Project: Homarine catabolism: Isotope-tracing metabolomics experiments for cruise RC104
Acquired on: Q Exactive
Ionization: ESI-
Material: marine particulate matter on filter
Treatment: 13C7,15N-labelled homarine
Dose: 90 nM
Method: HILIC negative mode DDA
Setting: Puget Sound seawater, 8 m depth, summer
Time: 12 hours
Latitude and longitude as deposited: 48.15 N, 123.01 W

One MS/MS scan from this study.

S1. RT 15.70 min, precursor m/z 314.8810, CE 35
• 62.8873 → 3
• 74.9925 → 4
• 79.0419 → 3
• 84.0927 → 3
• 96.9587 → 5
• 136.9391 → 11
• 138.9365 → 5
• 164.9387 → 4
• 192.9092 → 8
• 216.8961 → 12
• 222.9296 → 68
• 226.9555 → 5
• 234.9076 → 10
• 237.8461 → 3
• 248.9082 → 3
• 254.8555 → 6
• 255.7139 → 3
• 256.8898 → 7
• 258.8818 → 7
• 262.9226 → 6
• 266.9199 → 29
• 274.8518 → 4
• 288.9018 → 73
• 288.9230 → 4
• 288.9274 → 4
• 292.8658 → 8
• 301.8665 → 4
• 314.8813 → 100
Likely inorganic or metal-containing ion. Confidence 0.80.
